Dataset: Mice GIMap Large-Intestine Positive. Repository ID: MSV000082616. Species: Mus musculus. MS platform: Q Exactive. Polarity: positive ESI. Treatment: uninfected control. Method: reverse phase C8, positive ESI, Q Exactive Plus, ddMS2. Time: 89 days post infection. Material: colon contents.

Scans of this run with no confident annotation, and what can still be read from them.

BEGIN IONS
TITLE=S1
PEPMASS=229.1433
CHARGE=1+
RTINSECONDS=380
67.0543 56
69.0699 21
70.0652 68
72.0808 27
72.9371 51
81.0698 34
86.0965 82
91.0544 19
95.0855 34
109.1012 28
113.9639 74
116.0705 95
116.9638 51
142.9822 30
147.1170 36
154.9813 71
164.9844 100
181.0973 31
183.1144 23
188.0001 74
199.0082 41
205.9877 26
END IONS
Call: Small ions: 109.1012 C8H13+, 95.0855 C7H11+, 86.0965 C5H12N+, 81.0698 C6H9+, 72.0808 C4H10N+, 70.0652 C4H8N+, 69.0699 C5H9+, 67.0543 C5H7+.

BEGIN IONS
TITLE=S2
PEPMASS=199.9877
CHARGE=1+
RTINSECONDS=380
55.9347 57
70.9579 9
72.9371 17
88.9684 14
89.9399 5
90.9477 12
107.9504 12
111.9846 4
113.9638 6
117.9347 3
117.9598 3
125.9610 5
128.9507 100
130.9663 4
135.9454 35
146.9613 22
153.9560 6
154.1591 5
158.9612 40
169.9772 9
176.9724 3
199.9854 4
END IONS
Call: Likely inorganic or metal-containing ion. Estimated probability 0.80.

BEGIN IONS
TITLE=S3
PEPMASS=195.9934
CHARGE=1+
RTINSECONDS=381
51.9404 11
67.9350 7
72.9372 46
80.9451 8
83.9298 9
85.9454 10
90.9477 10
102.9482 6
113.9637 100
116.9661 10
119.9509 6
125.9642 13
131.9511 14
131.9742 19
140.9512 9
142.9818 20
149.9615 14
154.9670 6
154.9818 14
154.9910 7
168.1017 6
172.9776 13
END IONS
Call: Likely inorganic or metal-containing ion. Estimated probability 0.80.

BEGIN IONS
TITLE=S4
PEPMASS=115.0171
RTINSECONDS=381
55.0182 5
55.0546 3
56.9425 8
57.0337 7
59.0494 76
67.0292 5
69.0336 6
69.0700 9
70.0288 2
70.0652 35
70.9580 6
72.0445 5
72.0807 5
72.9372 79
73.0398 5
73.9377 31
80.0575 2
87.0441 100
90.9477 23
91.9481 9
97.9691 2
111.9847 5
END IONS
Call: Not annotated.

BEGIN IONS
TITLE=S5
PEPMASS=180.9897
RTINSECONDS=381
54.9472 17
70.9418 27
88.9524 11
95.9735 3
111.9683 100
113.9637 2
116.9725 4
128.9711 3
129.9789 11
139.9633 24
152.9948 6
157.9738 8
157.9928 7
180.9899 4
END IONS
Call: Likely inorganic or metal-containing ion. Estimated probability 0.80.

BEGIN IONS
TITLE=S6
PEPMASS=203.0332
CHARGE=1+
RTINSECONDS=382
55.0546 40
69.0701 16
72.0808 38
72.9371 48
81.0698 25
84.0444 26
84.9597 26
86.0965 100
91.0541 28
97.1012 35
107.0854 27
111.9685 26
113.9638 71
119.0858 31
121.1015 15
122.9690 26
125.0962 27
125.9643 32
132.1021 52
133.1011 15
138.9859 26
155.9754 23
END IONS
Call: Small ions: 91.0541 C7H7+, 84.0444 C4H6NO+.

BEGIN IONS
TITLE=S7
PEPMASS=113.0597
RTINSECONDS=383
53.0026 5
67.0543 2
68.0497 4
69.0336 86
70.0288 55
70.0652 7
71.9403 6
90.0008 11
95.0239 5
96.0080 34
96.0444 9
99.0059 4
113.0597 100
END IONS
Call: Ion formula C6H9O2+; adduct and structure open.

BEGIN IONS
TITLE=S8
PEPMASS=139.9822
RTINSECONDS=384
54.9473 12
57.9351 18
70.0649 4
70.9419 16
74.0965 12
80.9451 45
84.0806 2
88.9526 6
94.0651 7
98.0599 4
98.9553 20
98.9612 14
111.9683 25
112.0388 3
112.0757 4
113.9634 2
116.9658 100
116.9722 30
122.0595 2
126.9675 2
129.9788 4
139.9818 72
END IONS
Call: Likely inorganic or metal-containing ion. Estimated probability 0.80.
